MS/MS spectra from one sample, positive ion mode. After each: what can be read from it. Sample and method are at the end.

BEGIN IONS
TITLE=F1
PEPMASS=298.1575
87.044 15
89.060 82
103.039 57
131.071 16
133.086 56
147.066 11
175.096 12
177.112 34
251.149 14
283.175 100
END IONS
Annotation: Small ions: 89.060 C4H9O2+, 87.044 C4H7O2+. Often a marker: 89.060 (polyethylene glycol unit); isomers are possible. tR 144 s.

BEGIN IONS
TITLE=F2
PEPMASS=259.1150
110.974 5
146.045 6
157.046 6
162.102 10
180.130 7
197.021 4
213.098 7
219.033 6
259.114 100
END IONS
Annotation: The ion is C10H20NaO6+. This ion alone may not settle the call. tR 148 s.

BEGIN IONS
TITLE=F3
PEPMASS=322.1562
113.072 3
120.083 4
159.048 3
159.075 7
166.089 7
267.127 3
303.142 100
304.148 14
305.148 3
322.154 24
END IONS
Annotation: Best ion formula, uncertain: C19H20N3O2+. This scan alone may not settle the call. tR 136 s.

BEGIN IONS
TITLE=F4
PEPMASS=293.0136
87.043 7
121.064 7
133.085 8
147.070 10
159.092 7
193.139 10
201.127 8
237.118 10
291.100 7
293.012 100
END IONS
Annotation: Best ion formula, uncertain: C9H10N4NaO2S2+. This ion alone may not settle the call. tR 163 s.

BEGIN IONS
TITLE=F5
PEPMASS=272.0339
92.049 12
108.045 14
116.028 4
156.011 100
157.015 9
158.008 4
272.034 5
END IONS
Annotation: [M+H]+ of C9H10N4O2S2; best candidate, uncertain: sulfamethizole, Cc1nnc(NS(=O)(=O)c2ccc(N)cc2)s1. What was isolated is the M+1 isotope of that ion. tR 162 s.

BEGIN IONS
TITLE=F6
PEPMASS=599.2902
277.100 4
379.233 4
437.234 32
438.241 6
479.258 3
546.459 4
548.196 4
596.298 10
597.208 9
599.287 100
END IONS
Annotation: Best ion formula, uncertain: C24H48NaO15+. This ion alone may not settle the call. tR 157 s.

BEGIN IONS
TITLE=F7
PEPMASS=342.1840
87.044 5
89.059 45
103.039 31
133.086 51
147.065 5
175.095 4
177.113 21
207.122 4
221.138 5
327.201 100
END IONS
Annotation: Reads as magnesium adduct ion (MgC18H28N3S+). tR 153 s.

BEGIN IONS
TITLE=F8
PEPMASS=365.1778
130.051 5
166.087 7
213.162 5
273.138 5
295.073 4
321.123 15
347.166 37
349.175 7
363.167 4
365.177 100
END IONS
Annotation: Best ion formula, uncertain: C21H22FN4O+. This scan alone may not settle the call. tR 145 s.

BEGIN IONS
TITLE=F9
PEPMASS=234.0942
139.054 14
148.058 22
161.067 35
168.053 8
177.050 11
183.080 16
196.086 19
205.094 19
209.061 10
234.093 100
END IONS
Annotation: Unknown. tR 167 s.

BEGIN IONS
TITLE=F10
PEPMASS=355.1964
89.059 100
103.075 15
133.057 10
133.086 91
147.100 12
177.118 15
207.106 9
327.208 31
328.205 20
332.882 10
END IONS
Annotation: Best ion formula, uncertain: C15H31O9+. tR 168 s.
Chance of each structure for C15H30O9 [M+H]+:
0.37 O=C(O)CCOCCOCCOCCOCCOCCOCCO
0.03 COC(=O)COCCOCCOCCOCCOCCOCCO
0.60 none of these
Annotated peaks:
103.075: C5H11O2+
89.059: C4H9O2+

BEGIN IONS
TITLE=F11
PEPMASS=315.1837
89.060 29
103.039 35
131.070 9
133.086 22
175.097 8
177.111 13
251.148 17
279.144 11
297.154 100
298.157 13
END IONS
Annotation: Reads as magnesium adduct ion (MgC15H31O3S+). tR 144 s.

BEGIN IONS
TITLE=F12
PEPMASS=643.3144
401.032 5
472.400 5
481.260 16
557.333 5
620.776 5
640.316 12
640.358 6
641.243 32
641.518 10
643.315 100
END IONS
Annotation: Best ion formula, uncertain: C26H52NaO16+. This scan alone may not settle the call. tR 164 s.

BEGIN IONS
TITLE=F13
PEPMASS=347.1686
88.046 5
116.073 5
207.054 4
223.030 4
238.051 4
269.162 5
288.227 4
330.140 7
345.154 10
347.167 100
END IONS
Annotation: Best ion formula, uncertain: C14H28NaO8+. This ion alone may not settle the call. tR 170 s.

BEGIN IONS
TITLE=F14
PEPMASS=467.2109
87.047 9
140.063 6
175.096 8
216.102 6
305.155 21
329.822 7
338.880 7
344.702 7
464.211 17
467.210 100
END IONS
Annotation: Best ion formula, uncertain: C18H36NaO12+. This scan alone may not settle the call. tR 138 s.

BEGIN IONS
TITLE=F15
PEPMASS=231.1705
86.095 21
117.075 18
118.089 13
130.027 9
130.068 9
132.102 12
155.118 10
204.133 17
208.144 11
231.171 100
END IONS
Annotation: Ion C11H23N2O3+, likely [M+H]+ of C11H22N2O3; structure open. tR 136 s.

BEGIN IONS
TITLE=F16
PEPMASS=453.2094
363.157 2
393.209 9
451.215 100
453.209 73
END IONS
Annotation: Best ion formula, uncertain: C24H31F2O6+. This scan alone may not settle the call. Much of the strong signal is not assigned to this ion. tR 165 s.

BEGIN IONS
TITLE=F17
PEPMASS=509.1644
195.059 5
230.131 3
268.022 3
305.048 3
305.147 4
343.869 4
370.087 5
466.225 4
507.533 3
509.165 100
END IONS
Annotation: Best ion formula, uncertain: C22H30NaO12+. This scan alone may not settle the call. tR 147 s.

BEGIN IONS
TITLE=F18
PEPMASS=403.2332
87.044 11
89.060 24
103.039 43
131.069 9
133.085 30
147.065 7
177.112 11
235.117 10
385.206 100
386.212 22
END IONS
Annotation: Reads as magnesium adduct ion (MgC14H36N4O6Na+). tR 161 s.

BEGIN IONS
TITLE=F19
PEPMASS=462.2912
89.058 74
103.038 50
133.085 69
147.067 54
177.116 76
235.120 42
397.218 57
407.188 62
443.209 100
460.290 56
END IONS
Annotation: Best ion formula, uncertain: C19H44NO11+. This scan alone may not settle the call. Much of the strong signal is not assigned to this ion. tR 169 s.

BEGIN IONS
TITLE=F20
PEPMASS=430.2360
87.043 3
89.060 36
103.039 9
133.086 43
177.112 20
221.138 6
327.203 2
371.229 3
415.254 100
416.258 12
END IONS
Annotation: Small ions: 103.039 C4H7O3+, 89.060 C4H9O2+. Often a marker: 89.060 (polyethylene glycol unit); isomers are possible. tR 166 s.

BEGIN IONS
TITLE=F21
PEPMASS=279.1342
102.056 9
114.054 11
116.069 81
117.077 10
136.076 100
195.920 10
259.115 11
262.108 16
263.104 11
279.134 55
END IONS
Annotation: Tentatively tyrosyl-proline, NC(Cc1ccc(O)cc1)C(=O)N1CCCC1C(=O)O or a related isomer (C14H18N2O4, [M+H]+). Likely class: Carboxylic acids and derivatives. tR 119 s.
Chance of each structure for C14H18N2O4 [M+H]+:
0.52 tyrosyl-proline, NC(Cc1ccc(O)cc1)C(=O)N1CCCC1C(=O)O
0.48 none of these
Annotated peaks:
279.134: precursor
263.104: C13H15N2O4+ (CH4 lost)
262.108: C14H16NO4+ (NH3 lost)
136.076: C8H10NO+ (C6H9NO3 lost)
116.069: C5H10NO2+ (C9H9NO2 lost)
114.054: C5H8NO2+ (C9H11NO2 lost)
102.056: C4H8NO2+ (C10H11NO2 lost)

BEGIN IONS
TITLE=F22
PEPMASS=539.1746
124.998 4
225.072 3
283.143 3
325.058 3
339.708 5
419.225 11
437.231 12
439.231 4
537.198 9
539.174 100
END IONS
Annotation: No annotation. tR 154 s.

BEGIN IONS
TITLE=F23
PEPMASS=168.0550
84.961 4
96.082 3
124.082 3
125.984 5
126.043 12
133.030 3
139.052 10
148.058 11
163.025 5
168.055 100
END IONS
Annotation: Losses from the precursor: C2H2O to 126.043. tR 143 s.

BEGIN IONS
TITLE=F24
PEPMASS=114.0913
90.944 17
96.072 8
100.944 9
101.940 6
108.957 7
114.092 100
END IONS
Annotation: The ion is C6H12NO+. tR 116 s.

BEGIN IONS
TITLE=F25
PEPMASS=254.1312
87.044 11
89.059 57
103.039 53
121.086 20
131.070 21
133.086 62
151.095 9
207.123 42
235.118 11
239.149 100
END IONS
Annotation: No confident match or formula. tR 131 s.

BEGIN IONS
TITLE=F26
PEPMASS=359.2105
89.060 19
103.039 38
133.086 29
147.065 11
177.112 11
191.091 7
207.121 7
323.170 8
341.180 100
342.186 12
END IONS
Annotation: Reads as magnesium adduct ion (MgC17H35O4S+). tR 154 s.

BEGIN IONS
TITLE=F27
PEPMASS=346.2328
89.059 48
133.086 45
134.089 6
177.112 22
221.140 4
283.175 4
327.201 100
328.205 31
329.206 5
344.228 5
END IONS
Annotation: Small ions: 89.059 C4H9O2+. Often a marker: 89.059 (polyethylene glycol unit); isomers are possible. tR 152 s.

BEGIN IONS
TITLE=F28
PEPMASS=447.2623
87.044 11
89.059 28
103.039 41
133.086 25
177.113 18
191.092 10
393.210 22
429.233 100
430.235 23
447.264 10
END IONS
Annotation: Small ions: 103.039 C4H7O3+, 89.059 C4H9O2+, 87.044 C4H7O2+. Often a marker: 89.059 (polyethylene glycol unit); isomers are possible. tR 166 s.

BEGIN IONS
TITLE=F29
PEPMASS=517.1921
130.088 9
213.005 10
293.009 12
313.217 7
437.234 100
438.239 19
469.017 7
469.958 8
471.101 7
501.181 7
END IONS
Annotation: Best ion formula, uncertain: C18H38NaO13S+. This ion alone may not settle the call. tR 155 s.
Annotated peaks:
437.234: C18H38NaO10+ (SO3 lost)
213.005: C5H9O7S+

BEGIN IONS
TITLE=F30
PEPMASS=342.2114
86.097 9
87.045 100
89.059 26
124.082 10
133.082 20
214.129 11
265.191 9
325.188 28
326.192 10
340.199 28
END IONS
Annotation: [M+NH4]+ of C14H28O8; best candidate, uncertain: CCOC(=O)COCCOCCOCCOCCOCCO. Likely class: Carboxylic acids and derivatives. This scan alone may not settle the call. tR 169 s.
Chance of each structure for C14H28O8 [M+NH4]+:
0.53 CCOC(=O)COCCOCCOCCOCCOCCO
0.47 none of these
Annotated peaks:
89.059: C4H9O2+
87.045: C4H7O2+

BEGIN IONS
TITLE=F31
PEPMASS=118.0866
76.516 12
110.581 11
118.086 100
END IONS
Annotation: Best ion formula, uncertain: C5H12NO2+. This scan alone may not settle the call. tR 124 s.

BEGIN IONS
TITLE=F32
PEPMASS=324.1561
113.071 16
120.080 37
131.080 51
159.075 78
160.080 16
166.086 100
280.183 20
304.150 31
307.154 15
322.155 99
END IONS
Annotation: Ion C15H22N3O5+, likely [M+H]+ of C15H21N3O5; structure open. tR 137 s.

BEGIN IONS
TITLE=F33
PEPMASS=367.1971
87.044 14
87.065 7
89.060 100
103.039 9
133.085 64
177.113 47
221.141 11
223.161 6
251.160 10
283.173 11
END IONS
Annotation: Ion C16H31O9+, likely [M+H]+ of C16H30O9; structure open. This scan alone may not settle the call. tR 158 s.
Annotated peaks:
283.173: C12H27O7+ (C4H4O2 lost)
103.039: C4H7O3+
89.060: C4H9O2+
87.044: C4H7O2+

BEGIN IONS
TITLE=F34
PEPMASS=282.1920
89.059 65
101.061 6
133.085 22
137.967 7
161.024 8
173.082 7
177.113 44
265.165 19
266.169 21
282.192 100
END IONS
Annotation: Best ion formula, uncertain: C12H28NO6+. This scan alone may not settle the call. tR 155 s.
Annotated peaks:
282.192: precursor
265.165: C12H25O6+ (NH3 lost)
89.059: C4H9O2+ (C8H19NO4 lost)

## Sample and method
Organism: Homo sapiens
Acquired on: maXis
Preparation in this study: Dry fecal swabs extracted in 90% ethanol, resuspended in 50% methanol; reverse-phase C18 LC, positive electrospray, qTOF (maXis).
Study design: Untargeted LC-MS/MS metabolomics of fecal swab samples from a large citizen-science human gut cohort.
Clinical group: unhealthy (not otherwise specified)
Material: feces
Extract: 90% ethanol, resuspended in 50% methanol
Data set: AmericanGut3K dataset
Accession: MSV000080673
